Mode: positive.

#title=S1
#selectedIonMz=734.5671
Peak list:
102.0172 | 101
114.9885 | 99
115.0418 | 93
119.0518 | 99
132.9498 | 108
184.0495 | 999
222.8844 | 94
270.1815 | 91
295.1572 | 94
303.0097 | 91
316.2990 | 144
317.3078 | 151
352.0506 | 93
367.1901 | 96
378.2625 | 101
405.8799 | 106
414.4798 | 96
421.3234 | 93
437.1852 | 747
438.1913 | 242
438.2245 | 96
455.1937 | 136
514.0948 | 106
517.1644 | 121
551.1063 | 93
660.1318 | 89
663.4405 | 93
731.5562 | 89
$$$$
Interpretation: Ion formula probably C40H81NO8P+. Much of the strong signal is not assigned to this ion. Retention time: 313 s.

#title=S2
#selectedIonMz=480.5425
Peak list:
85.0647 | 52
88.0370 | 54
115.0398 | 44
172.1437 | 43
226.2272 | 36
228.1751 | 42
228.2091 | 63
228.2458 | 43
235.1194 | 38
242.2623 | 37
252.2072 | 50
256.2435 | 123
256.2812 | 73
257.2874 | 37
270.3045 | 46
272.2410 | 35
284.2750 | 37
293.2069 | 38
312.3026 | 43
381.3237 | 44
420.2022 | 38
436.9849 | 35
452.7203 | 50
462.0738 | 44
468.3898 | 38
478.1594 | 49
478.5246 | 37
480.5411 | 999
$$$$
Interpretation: By mass alone: 172.1437 C8H18N3O+, 115.0398 C5H7O3+. Retention time: 411 s.

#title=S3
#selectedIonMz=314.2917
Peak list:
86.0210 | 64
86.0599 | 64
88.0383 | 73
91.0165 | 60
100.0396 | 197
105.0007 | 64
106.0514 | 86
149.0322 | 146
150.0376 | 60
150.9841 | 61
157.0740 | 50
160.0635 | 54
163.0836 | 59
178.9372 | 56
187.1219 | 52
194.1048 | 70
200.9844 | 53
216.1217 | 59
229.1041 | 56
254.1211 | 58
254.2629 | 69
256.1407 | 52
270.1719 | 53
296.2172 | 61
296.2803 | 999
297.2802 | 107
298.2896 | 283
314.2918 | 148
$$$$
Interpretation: Precursor loses H2O to 296.2803. By mass alone: 100.0396 C4H6NO2+, 88.0383 C3H6NO2+, 86.0599 C4H8NO+. Retention time: 328 s.

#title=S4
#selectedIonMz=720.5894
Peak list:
122.0736 | 44
124.9686 | 47
146.9581 | 41
177.0618 | 45
183.2287 | 45
184.0506 | 999
185.0524 | 154
212.1477 | 42
225.1253 | 56 C9H22O4P+
271.1565 | 42
308.9706 | 56
313.2521 | 42 C22H33O+
315.1162 | 48
340.2964 | 41
355.1501 | 41
369.8466 | 41
371.1362 | 57
376.9572 | 55
393.2006 | 42
411.2810 | 52
437.1865 | 149
452.1878 | 43
459.2281 | 48
495.2324 | 52
509.0595 | 49
530.9172 | 49
578.3654 | 43
681.4679 | 56
$$$$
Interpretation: Ion formula probably C40H83NO7P+. Class: Glycerophospholipids. Retention time: 326 s.

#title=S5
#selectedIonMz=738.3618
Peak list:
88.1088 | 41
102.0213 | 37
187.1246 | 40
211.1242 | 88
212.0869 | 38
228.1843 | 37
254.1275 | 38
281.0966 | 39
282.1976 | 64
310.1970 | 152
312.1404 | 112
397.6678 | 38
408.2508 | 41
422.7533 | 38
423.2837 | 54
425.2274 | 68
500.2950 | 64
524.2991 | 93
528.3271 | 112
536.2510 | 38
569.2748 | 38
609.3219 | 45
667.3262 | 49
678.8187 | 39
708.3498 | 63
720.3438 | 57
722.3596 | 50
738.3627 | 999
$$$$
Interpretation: Precursor loses CH2O to 708.3498, C5H7NO3 to 609.3219. Retention time: 187 s.

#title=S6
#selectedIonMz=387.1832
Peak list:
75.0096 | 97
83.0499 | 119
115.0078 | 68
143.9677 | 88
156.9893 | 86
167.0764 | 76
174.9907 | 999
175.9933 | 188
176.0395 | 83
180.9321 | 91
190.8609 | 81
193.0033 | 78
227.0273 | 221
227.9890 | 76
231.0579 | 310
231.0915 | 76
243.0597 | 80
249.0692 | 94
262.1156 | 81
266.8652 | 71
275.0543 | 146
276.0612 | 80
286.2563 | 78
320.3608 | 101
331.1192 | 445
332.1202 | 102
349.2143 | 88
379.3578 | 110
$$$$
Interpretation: Precursor loses C4H8 to 331.1192. By mass alone: 83.0499 C5H7O+. Retention time: 301 s.

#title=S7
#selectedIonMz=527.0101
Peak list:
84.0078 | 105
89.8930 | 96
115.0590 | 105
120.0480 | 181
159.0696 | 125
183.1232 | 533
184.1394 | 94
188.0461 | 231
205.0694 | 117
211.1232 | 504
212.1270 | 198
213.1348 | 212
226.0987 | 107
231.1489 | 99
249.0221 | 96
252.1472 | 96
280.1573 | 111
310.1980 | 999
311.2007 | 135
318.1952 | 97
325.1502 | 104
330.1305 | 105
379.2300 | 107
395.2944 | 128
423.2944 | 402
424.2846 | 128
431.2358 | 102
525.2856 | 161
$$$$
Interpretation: By mass alone: 84.0078 C3H2NO2+. Retention time: 186 s.

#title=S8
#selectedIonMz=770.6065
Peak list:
102.0173 | 69
120.0498 | 96
129.0718 | 81
157.0416 | 78
163.9251 | 66
184.0506 | 999
185.0572 | 182 C5H14O5P+
186.0654 | 78
225.0894 | 69
244.0836 | 82
356.1847 | 76
371.2509 | 75
376.7603 | 97
395.0594 | 67
402.7781 | 91
434.3915 | 67
532.4388 | 75 C33H58NO4+
537.0819 | 82
588.3616 | 68
597.2238 | 90
625.2410 | 76
666.9017 | 73
688.3453 | 75
690.1041 | 78
721.1951 | 67
728.4469 | 73
768.6013 | 68
770.6029 | 102
$$$$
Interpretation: A weak lead: PC O-36:3, C44H85NO7P, [M]+. Retention time: 290 s.

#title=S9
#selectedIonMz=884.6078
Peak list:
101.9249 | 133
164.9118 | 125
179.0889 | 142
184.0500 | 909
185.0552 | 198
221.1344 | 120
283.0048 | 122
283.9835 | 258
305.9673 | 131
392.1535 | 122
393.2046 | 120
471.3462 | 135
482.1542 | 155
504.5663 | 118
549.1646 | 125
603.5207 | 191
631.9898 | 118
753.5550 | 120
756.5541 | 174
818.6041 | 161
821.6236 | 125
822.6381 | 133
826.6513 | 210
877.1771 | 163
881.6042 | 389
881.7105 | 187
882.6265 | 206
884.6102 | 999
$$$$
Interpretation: Composition C46H87NNaO13+; not identified further. Another ion of the same compound would help confirm this. Retention time: 419 s.

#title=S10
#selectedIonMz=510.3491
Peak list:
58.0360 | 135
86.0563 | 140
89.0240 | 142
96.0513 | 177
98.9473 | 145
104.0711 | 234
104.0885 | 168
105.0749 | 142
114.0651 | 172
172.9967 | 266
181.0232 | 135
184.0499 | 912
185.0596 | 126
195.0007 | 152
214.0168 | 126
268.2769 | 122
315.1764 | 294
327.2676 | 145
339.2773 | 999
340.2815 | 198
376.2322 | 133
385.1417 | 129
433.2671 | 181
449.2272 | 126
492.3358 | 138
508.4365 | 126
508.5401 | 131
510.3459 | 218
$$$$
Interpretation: By mass alone: 114.0651 C4H8N3O+, 104.0711 C4H10NO2+, 89.0240 C3H5O3+. Retention time: 348 s.

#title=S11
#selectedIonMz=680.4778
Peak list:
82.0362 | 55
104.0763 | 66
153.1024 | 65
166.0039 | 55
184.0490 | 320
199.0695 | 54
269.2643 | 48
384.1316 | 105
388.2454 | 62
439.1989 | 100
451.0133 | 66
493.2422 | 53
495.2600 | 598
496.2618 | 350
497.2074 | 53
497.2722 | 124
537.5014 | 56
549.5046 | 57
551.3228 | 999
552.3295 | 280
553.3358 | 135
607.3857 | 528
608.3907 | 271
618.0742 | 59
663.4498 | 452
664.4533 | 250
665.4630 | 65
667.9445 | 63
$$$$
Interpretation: Ion formula probably C42H67NO4P+. A better scan would help confirm this. Much of the strong signal is not assigned to this ion. Retention time: 416 s.

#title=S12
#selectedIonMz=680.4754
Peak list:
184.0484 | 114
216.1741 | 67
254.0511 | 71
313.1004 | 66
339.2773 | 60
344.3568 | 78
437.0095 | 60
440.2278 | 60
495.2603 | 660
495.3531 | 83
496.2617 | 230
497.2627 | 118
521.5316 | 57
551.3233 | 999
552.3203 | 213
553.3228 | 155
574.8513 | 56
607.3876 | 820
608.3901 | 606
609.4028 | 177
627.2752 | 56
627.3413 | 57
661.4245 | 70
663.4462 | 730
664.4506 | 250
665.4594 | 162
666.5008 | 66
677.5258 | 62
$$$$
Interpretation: Ion formula probably C42H67NO4P+. Retention time: 414 s.

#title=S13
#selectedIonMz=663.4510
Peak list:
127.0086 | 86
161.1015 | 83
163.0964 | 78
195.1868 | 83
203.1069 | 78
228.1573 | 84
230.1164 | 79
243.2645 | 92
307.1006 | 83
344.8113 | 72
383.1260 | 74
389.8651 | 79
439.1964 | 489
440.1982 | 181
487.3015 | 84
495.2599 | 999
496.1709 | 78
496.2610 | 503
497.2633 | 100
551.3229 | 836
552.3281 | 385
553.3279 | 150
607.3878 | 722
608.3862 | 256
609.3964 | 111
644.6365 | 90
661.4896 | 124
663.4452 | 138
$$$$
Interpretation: Composition C42H64O4P+; not identified further. A better scan would help confirm this. Much of the strong signal is not assigned to this ion. Retention time: 433 s.

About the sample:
Sample origin: Homo sapiens
Mass spectrometer: maXis
Study design: Cross-sectional and some longitudinal sputum samples from adult patients were profiled by untargeted LC-MS/MS to relate sputum metabolome to disease severity and microbiome. Samples were extracted with ethyl acetate/methanol and with ethanol.
Preparation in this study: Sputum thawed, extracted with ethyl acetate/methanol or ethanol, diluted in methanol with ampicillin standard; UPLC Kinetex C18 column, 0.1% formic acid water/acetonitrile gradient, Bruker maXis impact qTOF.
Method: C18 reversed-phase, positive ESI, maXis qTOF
Material: sputum
Title: Cross Sectional CF Sputum Samples
Accession: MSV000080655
